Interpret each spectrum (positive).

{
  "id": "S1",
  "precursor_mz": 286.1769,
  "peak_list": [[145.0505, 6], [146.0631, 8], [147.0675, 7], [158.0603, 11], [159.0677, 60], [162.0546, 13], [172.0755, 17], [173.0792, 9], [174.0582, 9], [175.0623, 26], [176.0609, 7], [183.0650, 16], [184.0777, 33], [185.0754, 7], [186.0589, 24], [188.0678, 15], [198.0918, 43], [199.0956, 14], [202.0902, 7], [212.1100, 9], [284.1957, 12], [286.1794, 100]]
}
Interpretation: [M+H]+ of C18H23NO2; best candidate, uncertain: 1-hydroxy-2-(non-1-en-1-yl)quinolin-4-one, CCCCCCCC=Cc1cc(=O)c2ccccc2n1O. (p = 0.55). Observed at 240 s.
Annotated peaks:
- m/z 158.0603 C10H8NO+
- m/z 162.0546 C9H8NO2+
- m/z 172.0755 C11H10NO+
- m/z 184.0777 C12H10NO+
- m/z 198.0918 C13H12NO+ loss of C5H12O
- m/z 286.1794 C18H24NO2+ (precursor)
Chance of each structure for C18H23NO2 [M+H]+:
- 0.55 1-hydroxy-2-(non-1-en-1-yl)quinolin-4-one, CCCCCCCC=Cc1cc(=O)c2ccccc2n1O
- 0.13 CCCCCC=CCc1c(C)c(O)c2ccccc2[n+]1[O-]
- 0.32 something else

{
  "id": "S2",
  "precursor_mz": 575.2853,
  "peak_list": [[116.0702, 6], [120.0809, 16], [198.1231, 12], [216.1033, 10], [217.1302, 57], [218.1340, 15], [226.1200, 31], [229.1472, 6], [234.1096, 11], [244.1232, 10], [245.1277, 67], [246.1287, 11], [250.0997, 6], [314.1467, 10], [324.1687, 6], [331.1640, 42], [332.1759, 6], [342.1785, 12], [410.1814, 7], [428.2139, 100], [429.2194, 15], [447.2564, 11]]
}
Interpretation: [M+H]+ of C27H38N6O8; probably NC(=O)CCC(NC(=O)C1CCCN1C(=O)C1CCCN1C(=O)C(N)Cc1ccccc1)C(=O)NC(CO)C(=O)O or a near isomer. (p = 0.73). Observed at 133 s.
Annotated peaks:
- m/z 116.0702 C5H10NO2+
- m/z 120.0809 C8H10N+
- m/z 198.1231 C9H16N3O2+
- m/z 216.1033 C13H14NO2+
- m/z 217.1302 C8H17N4O3+
- m/z 229.1472 C13H17N4+
- m/z 244.1232 C5H18N5O6+
- m/z 245.1277 C14H17N2O2+
- m/z 250.0997 C15H12N3O+
Chance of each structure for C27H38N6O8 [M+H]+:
- 0.73 NC(=O)CCC(NC(=O)C1CCCN1C(=O)C1CCCN1C(=O)C(N)Cc1ccccc1)C(=O)NC(CO)C(=O)O
- 0.27 something else

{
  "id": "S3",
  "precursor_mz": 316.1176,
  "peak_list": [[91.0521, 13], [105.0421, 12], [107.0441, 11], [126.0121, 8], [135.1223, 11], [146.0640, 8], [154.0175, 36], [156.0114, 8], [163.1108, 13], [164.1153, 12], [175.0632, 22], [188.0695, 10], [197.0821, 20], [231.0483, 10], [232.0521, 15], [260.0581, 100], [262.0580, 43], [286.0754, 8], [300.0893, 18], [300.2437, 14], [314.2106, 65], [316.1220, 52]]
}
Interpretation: [M+H]+ of C17H18ClN3O; best candidate, uncertain: Bumetrizole, Cc1cc(-n2nc3ccc(Cl)cc3n2)c(O)c(C(C)(C)C)c1. (p = 0.56). Observed at 419 s.
Annotated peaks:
- m/z 126.0121 C6H5ClN+
- m/z 154.0175 C6H5ClN3+
- m/z 163.1108 C11H15O+
- m/z 175.0632 C7H12ClN2O+
- m/z 197.0821 C10H14ClN2+
- m/z 232.0521 C13H11ClNO+ loss of C4H8N2
- m/z 260.0581 C13H11ClN3O+ loss of C4H8
- m/z 286.0754 C15H13ClN3O+ loss of C2H6
- m/z 300.0893 C16H15ClN3O+ loss of CH4
- m/z 316.1220 C17H19ClN3O+ (precursor)
Chance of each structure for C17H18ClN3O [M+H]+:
- 0.56 Bumetrizole, Cc1cc(-n2nc3ccc(Cl)cc3n2)c(O)c(C(C)(C)C)c1
- 0.44 something else

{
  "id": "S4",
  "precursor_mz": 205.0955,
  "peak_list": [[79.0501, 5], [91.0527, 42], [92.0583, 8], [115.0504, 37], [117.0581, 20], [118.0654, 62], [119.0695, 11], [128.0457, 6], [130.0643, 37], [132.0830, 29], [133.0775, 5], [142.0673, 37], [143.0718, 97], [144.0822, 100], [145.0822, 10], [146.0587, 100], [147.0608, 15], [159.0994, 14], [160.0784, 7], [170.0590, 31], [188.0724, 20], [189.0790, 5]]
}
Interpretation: Likely Tryptophan, NC(Cc1c[nH]c2ccccc12)C(=O)O (C11H12N2O2, [M+H]+). Class: Indoles and derivatives. (p = 0.71). Observed at 88 s.
Annotated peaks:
- m/z 91.0527 C7H7+
- m/z 115.0504 C4H7N2O2+ loss of C7H6
- m/z 118.0654 C8H8N+ (*c1c[nH]c2ccccc12)
- m/z 130.0643 C9H8N+ indolylmethyl (quinolinium)
- m/z 133.0775 C8H9N2+ loss of C3H4O2
- m/z 144.0822 C10H10N+ loss of CH3NO2
- m/z 146.0587 C9H8NO+ loss of C2H5NO
- m/z 170.0590 C11H8NO+ loss of H2O + NH3
- m/z 188.0724 C11H10NO2+ loss of NH3
Chance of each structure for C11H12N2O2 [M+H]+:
- 0.71 Tryptophan, NC(Cc1c[nH]c2ccccc12)C(=O)O
- 0.29 something else

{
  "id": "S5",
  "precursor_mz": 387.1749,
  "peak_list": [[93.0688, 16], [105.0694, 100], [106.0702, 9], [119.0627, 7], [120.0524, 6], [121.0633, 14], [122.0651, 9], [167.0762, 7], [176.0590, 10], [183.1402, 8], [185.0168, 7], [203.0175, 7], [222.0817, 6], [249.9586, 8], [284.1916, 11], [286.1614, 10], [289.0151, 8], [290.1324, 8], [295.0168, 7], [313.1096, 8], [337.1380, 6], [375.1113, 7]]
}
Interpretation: Ion formula probably C21H27N2O3S+. (p = 0.56). Observed at 242 s.
Annotated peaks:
- m/z 93.0688 C7H9+
- m/z 105.0694 C8H9+
- m/z 119.0627 C4H11N2S+
- m/z 121.0633 C8H9O+
- m/z 122.0651 C4H12NOS+
- m/z 203.0175 C11H7O2S+
- m/z 337.1380 C20H21N2OS+ loss of CH6O2

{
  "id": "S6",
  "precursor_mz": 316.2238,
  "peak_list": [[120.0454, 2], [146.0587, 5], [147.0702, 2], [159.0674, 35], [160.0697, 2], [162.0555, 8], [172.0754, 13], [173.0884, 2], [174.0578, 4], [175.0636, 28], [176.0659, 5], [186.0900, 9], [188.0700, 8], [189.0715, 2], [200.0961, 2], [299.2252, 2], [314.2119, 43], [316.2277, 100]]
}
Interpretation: C20H30NO2+; most likely C20H29NO2 as [M+H]+. No structure assigned. Class: Quinolines and derivatives. (p = 0.97). Observed at 303 s.
Annotated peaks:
- m/z 120.0454 C7H6NO+
- m/z 146.0587 C9H8NO+
- m/z 162.0555 C9H8NO2+
- m/z 172.0754 C11H10NO+
- m/z 186.0900 C12H12NO+
- m/z 188.0700 C11H10NO2+
- m/z 316.2277 C20H30NO2+ (precursor)
Chance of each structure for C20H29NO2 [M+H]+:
- 0.50 1-hydroxy-2-undecylquinolin-4-one, CCCCCCCCCCCc1cc(=O)c2ccccc2n1O
- 0.07 3-hydroxy-2-undecyl-1H-quinolin-4-one, CCCCCCCCCCCc1[nH]c2ccccc2c(=O)c1O
- 0.04 2-decyl-1-hydroxy-3-methylquinolin-4-one, CCCCCCCCCCc1c(C)c(=O)c2ccccc2n1O
- 0.39 something else

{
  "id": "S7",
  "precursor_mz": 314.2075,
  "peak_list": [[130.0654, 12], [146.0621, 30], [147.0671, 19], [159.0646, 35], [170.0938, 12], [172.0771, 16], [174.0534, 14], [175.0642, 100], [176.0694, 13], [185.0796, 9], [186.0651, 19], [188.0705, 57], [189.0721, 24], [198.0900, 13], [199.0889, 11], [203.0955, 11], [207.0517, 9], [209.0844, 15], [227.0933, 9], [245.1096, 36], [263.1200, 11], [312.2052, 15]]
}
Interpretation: Likely magnesium adduct ion: MgC16H33NOCl+. (p = 0.64). Observed at 307 s.

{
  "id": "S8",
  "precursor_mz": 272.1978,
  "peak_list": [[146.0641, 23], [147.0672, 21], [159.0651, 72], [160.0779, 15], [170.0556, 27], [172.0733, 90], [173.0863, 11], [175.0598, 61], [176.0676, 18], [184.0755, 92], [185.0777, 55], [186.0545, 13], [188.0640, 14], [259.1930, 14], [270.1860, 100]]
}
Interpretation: Likely magnesium adduct ion: MgC13H27N3Na+. This scan alone may not settle the call. (p = 0.56). Observed at 470 s.

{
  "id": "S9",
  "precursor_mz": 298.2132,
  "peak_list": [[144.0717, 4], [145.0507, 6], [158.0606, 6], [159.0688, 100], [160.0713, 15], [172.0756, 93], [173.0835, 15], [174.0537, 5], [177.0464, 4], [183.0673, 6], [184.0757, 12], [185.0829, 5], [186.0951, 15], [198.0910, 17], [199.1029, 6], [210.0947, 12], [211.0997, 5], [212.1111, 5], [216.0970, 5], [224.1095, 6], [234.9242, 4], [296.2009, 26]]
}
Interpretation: [M+H]+ of C20H27NO; a weak lead is CCCCCCCCC=CCc1cc(=O)c2ccccc2[nH]1 or something close to it. (p = 0.51). Observed at 267 s.
Annotated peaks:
- m/z 158.0606 C10H8NO+
- m/z 172.0756 C11H10NO+
- m/z 184.0757 C12H10NO+
- m/z 198.0910 C13H12NO+
Chance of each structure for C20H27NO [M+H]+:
- 0.51 CCCCCCCCC=CCc1cc(=O)c2ccccc2[nH]1
- 0.06 2-[(E)-dec-1-enyl]-1-methylquinolin-4-one, CCCCCCCCC=Cc1cc(=O)c2ccccc2n1C
- 0.04 2-octyl-1-prop-1-enylquinolin-4-one, CC=Cn1c(CCCCCCCC)cc(=O)c2ccccc21
- 0.39 something else

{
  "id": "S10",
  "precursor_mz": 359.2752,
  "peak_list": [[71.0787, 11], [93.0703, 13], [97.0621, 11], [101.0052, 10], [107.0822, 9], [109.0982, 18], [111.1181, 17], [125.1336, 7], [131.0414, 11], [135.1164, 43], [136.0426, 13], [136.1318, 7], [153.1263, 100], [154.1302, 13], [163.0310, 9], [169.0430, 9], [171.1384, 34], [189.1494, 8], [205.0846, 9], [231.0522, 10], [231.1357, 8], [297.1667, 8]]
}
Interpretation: Ion formula probably C20H39O5+. (p = 0.53). Observed at 294 s.
Annotated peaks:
- m/z 93.0703 C7H9+
- m/z 111.1181 C8H15+
- m/z 125.1336 C9H17+
- m/z 135.1164 C10H15+
- m/z 153.1263 C10H17O+
- m/z 171.1384 C10H19O2+
- m/z 189.1494 C10H21O3+

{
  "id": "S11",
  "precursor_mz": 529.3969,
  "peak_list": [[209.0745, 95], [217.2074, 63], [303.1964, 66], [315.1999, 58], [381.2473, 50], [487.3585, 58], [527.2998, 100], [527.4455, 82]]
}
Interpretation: Ion formula probably C32H53N2O4+. Observed at 403 s.

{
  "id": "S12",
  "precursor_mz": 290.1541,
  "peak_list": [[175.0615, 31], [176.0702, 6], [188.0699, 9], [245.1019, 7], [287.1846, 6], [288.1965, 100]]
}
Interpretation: Likely calcium adduct ion: CaC13H29NOCl+. (p = 0.60). Observed at 320 s.

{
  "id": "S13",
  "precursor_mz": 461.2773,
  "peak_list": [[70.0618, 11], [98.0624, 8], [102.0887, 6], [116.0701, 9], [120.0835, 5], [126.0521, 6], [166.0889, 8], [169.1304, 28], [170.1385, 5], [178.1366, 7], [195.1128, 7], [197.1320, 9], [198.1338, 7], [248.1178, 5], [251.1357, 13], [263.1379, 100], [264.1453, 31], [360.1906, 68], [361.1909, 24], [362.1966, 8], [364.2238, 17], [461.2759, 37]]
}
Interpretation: C22H38N4NaO5+; most likely C22H38N4O5 as [M+Na]+. No structure assigned. Class: Polypeptides. This ion alone may not settle the call. (p = 0.89). Observed at 155 s.
Annotated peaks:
- m/z 116.0701 C5H10NO2+
- m/z 169.1304 C7H18N2NaO+
- m/z 461.2759 C22H38N4NaO5+ (precursor)

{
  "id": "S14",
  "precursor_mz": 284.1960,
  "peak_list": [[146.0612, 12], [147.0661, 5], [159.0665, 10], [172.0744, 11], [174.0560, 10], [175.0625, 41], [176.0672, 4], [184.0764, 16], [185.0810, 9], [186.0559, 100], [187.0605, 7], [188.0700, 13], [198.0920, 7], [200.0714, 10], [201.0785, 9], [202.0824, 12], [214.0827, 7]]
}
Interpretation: Likely calcium adduct ion: CaC13H30N3O+. (p = 0.91). Observed at 280 s.

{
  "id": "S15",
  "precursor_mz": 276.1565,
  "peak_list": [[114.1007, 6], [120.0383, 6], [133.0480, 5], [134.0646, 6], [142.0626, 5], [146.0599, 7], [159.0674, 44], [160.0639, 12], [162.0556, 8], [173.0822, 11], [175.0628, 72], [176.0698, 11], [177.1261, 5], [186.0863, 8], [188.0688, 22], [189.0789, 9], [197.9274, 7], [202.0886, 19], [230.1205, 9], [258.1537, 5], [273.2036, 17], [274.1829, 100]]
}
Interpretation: Ion formula C16H22NO3+; adduct and structure open. (p = 0.99). Observed at 240 s.
Annotated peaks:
- m/z 146.0599 C9H8NO+
- m/z 162.0556 C9H8NO2+
- m/z 176.0698 C10H10NO2+
- m/z 177.1261 C12H17O+ loss of C4H5NO2
- m/z 188.0688 C11H10NO2+ loss of C5H12O
- m/z 202.0886 C12H12NO2+ loss of C4H10O
Chance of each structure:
- 0.30 1-hydroxy-2-(7-hydroxyheptyl)quinolin-1-ium-4-ol, OCCCCCCCc1cc(O)c2ccccc2[n+]1O as [M+H]+
- 0.12 2-heptyl-1,3-dihydroxyquinolin-4-one, CCCCCCCc1c(O)c(=O)c2ccccc2n1O as [M+H]+
- 0.06 3-hydroxy-2-(7-hydroxyheptyl)-1H-quinolin-4-one, OCCCCCCCc1nc2ccccc2c(O)c1O as [M+H]+ (in silico)
- 0.52 something else

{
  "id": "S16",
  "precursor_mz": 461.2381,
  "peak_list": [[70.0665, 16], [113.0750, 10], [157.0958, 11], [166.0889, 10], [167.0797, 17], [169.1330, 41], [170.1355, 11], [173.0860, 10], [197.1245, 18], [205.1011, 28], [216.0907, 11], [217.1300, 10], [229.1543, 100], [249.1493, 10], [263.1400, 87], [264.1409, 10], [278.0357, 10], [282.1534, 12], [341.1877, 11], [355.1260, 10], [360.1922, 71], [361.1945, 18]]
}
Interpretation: Ion formula probably C21H34N4NaO6+. This ion alone may not settle the call. (p = 0.86). Observed at 143 s.
Annotated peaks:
- m/z 70.0665 C4H8N+
- m/z 249.1493 C15H21O3+
- m/z 278.0357 C9H9N3NaO6+
- m/z 341.1877 C20H25N2O3+

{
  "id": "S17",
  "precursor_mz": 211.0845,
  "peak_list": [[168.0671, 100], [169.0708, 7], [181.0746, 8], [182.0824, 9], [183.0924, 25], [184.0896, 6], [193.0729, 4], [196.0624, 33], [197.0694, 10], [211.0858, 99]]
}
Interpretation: Likely Pyocyanin, C[n+]1c2ccccc2nc2c([O-])cccc21 (C13H10N2O, [M+H]+). Class: Diazanaphthalenes. (p = 0.89). Observed at 102 s.
Annotated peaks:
- m/z 181.0746 C12H9N2+ loss of CH2O
- m/z 183.0924 C12H11N2+ loss of CO
- m/z 197.0694 C12H9N2O+ loss of CH2
- m/z 211.0858 C13H11N2O+ (precursor)
Chance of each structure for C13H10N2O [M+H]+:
- 0.89 Pyocyanin, C[n+]1c2ccccc2nc2c([O-])cccc21
- 0.11 something else

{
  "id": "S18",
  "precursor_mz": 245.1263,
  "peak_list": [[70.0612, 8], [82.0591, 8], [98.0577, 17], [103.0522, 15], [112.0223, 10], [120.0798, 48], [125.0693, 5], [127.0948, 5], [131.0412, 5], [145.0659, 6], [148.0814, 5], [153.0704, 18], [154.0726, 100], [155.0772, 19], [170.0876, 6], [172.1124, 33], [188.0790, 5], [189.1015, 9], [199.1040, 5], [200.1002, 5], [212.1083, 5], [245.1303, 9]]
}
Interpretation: [M+H]+ of C14H16N2O2; probably cyclo(L-Phe-D-Pro), O=C1NC(Cc2ccccc2)C(=O)N2CCCC12 or a near isomer. (p = 0.80). Observed at 149 s.
Annotated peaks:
- m/z 120.0798 C8H10N+
- m/z 125.0693 C6H9N2O+
- m/z 145.0659 C10H9O+
- m/z 153.0704 C12H9+ loss of C2H8N2O2
- m/z 172.1124 C12H14N+ loss of C2H3NO2
- m/z 189.1015 C11H13N2O+ loss of C3H4O
- m/z 245.1303 C14H17N2O2+ (precursor)
Chance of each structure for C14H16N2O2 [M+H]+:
- 0.80 cyclo(L-Phe-D-Pro), O=C1NC(Cc2ccccc2)C(=O)N2CCCC12
- 0.20 something else

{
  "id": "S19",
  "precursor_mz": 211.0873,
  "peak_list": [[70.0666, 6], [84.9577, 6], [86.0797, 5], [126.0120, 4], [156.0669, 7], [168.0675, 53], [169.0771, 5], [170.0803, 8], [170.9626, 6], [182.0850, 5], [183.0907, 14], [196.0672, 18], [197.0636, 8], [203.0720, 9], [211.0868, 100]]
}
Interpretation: Likely Pyocyanin, C[n+]1c2ccccc2nc2c([O-])cccc21 (C13H10N2O, [M+H]+). (p = 0.85). Observed at 73 s.
Annotated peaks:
- m/z 169.0771 C11H9N2+ loss of C2H2O
- m/z 183.0907 C12H11N2+ loss of CO
- m/z 211.0868 C13H11N2O+ (precursor)
Chance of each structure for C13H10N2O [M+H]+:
- 0.85 Pyocyanin, C[n+]1c2ccccc2nc2c([O-])cccc21
- 0.15 something else

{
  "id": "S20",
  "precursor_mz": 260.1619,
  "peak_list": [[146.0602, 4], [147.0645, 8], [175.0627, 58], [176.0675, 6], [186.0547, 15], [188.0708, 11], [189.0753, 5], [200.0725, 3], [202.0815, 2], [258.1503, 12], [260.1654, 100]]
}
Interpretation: C16H22NO2+; most likely C16H21NO2 as [M+H]+. No structure assigned. (p = 0.78). Observed at 261 s.
Annotated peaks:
- m/z 146.0602 C9H8NO+
- m/z 188.0708 C11H10NO2+ loss of C5H12
- m/z 260.1654 C16H22NO2+ (precursor)
Chance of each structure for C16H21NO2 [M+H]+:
- 0.18 2-heptyl-3-hydroxy-4(1H)-Quinolone, CCCCCCCc1nc2ccccc2c(O)c1O
- 0.82 something else

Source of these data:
Organism: Pseudomonas aeruginosa
Mass spectrometer: microTOF LC
Preparation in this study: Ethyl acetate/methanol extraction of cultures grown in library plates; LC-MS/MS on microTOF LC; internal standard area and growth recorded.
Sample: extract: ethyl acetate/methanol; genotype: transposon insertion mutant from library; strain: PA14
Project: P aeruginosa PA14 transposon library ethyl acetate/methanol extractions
Keywords: proteomics
Repository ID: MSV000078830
